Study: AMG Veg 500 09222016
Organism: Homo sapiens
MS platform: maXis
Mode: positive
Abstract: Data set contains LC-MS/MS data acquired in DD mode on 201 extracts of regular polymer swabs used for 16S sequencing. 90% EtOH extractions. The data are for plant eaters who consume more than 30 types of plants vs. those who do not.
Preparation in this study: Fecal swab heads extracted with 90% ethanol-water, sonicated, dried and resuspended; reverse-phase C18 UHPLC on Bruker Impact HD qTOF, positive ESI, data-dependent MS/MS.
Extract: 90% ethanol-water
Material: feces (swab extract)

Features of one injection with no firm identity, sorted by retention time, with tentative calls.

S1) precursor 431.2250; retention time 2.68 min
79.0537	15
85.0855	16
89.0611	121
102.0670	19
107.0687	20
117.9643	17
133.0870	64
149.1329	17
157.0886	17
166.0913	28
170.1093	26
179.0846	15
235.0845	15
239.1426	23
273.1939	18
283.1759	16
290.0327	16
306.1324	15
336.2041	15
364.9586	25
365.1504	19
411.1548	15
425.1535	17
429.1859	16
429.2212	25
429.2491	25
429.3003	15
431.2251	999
Best ion formula, uncertain: C19H36NaO9+. Another ion of the same compound would help confirm this.

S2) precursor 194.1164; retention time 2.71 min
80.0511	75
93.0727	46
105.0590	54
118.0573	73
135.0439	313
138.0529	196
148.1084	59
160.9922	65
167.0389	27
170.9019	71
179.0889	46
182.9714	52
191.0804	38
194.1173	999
Neutral losses: C4H8 to 138.0529. Best ion formula, uncertain: C11H16NO2+. A better scan would help confirm this.

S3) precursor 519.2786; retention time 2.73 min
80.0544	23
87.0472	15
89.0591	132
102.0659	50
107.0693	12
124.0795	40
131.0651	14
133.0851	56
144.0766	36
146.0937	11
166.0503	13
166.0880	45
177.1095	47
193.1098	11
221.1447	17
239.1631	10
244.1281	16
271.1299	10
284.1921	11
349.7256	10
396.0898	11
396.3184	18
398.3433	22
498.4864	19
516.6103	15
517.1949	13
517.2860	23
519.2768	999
Best ion formula, uncertain: C23H44NaO11+. Another ion of the same compound would help confirm this.

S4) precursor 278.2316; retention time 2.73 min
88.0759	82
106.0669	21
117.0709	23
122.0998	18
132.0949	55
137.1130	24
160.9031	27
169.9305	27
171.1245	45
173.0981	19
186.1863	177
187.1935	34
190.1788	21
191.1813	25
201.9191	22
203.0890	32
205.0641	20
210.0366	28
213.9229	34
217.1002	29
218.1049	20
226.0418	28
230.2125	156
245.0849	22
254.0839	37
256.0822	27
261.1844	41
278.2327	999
Best ion formula, uncertain: C14H32NO4+. A better scan would help confirm this.

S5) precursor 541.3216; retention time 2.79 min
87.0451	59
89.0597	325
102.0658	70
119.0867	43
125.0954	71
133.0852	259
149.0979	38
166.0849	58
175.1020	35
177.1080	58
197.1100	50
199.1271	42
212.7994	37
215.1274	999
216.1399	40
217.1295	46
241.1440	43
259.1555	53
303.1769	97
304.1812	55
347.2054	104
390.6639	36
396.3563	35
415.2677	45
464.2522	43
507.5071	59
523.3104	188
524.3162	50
Neutral losses: H2O to 523.3104. Fragments: 215.1274 C11H19O4+, 133.0852 C6H13O3+, 89.0597 C4H9O2+. Best ion formula, uncertain: C25H49O12+. Estimated probability 0.71.
Chance of each structure for C25H48O12 [M+H]+: O=C(O)CCCCCCCC(=O)OCCOCCOCCOCCOCCOCCOCCOCCO (in silico) (0.17) | other (0.83)

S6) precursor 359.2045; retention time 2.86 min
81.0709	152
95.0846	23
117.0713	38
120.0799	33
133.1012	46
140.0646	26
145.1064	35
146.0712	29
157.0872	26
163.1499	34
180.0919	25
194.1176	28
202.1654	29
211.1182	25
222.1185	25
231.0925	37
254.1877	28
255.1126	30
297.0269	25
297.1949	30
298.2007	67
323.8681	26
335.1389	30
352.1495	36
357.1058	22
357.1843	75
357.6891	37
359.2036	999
By mass alone: 133.1012 C10H13+, 120.0799 C8H10N+, 95.0846 C7H11+. Commonly read as 120.0799 (phenylalanine immonium), though other structures fit. Formula: undetermined. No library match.

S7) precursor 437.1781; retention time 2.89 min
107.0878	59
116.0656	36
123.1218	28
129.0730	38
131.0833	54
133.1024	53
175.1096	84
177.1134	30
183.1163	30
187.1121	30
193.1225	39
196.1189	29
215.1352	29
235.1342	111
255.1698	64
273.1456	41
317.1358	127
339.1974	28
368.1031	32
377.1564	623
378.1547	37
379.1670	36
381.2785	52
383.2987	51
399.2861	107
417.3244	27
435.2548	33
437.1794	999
Neutral losses: C2H4O2 to 377.1564. Peaks explained: 273.1456 C15H22NaO3+, 193.1225 C12H17O2+, 183.1163 C14H15+, 175.1096 C10H16NaO+. Best ion formula, uncertain: C20H30NaO9+. Estimated probability 0.80.

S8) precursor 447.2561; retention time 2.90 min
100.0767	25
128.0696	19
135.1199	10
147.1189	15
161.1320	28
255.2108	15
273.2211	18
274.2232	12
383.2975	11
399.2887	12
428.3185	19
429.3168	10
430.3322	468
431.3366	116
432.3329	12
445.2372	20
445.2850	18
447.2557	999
Best ion formula, uncertain: C20H40NaO9+. Another ion of the same compound would help confirm this.

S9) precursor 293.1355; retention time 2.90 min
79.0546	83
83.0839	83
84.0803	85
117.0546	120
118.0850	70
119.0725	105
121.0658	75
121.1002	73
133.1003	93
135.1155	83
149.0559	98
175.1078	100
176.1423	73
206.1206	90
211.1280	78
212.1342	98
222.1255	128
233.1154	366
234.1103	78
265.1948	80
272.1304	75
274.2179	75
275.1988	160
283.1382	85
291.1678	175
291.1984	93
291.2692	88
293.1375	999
By mass alone: 133.1003 C10H13+, 121.1002 C9H13+, 118.0850 C5H12NO2+, 117.0546 C5H9O3+, 84.0803 C5H10N+, 79.0546 C6H7+. Commonly read as 84.0803 (lysine or pipecolate immonium), though other structures fit. Formula: undetermined. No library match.

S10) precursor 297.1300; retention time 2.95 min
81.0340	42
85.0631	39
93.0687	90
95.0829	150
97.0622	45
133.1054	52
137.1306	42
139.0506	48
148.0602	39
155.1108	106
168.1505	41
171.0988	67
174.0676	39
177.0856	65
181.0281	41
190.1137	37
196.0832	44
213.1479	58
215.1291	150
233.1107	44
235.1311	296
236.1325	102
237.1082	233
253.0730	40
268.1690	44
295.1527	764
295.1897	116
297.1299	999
Neutral losses: C2H4O2 to 237.1082. The ion is C13H22NaO6+. A better scan would help confirm this.

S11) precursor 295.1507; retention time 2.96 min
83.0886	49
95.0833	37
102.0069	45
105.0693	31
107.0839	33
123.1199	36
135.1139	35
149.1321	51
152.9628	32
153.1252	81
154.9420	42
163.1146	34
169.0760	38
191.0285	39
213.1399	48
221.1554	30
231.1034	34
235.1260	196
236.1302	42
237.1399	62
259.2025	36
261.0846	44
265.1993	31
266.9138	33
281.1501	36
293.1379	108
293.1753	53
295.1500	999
The ion is C14H24NaO5+. A better scan would help confirm this.

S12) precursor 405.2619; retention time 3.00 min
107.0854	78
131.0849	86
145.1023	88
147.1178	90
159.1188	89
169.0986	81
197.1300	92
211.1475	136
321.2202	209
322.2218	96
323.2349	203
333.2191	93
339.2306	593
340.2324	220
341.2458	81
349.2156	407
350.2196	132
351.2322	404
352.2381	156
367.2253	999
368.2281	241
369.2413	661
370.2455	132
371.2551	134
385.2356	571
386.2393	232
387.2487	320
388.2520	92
Neutral losses: 2 H2O to 369.2413. C24H37O5+; most likely C24H36O5 as [M+H]+. No structure assigned.

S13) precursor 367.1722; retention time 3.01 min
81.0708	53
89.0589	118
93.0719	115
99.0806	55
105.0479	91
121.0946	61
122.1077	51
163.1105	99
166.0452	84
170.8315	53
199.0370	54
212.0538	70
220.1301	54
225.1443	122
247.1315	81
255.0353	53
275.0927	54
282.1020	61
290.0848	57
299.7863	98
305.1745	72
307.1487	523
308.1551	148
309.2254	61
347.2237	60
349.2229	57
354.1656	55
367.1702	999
Best ion formula, uncertain: C17H28NaO7+. A better scan would help confirm this.

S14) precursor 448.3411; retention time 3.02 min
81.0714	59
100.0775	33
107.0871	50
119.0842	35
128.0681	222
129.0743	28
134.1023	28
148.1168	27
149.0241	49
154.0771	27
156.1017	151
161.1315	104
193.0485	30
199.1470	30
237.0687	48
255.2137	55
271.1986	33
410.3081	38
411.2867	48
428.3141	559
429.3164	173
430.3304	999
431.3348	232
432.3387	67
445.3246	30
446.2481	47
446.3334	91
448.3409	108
Neutral losses: H2O to 430.3304. The ion is C27H46NO4+. Likely class: Steroids and steroid derivatives. A better scan would help confirm this. Estimated probability 0.97.

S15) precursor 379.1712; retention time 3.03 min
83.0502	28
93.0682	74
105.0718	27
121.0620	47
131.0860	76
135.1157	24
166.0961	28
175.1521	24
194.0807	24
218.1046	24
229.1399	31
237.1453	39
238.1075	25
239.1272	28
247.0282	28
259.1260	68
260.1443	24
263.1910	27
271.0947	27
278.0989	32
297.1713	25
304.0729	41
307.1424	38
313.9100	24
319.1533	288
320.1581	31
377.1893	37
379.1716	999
Best ion formula, uncertain: C18H28NaO7+. A better scan would help confirm this. Estimated probability 0.83.

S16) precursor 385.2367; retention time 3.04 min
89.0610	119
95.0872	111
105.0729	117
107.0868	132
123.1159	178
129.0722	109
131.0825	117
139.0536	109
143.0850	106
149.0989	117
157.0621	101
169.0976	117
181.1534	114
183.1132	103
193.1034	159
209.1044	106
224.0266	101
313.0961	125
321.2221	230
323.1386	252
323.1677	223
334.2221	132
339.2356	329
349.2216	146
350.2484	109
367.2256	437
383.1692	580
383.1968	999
Neutral losses: H2O to 367.2256. Fragments: 367.2256 C24H31O3+, 321.2221 C23H29O+. Best ion formula, uncertain: C24H33O4+. Much of the strong signal is not assigned to this ion.

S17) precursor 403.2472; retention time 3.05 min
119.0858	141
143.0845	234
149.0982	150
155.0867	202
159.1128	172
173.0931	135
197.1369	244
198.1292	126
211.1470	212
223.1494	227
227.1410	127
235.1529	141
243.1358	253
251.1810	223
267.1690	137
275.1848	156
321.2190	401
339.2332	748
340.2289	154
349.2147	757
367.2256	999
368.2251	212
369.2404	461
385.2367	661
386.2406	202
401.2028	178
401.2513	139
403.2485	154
Neutral losses: H2O to 385.2367, 2 H2O to 367.2256, 3 H2O to 349.2147. Main product ions: 385.2367 C24H33O4+, 367.2256 C24H31O3+, 349.2147 C24H29O2+. The ion is C24H35O5+.

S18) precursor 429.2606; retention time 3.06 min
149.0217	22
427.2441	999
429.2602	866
The ion is C24H38NaO5+.

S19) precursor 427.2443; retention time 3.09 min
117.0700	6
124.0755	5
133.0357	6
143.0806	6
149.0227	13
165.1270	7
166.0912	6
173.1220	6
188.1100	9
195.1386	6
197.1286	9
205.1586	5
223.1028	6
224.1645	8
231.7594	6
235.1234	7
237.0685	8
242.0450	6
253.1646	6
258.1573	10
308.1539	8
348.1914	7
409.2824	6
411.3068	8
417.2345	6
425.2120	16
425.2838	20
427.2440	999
Best ion formula, uncertain: C24H36NaO5+. Another ion of the same compound would help confirm this.
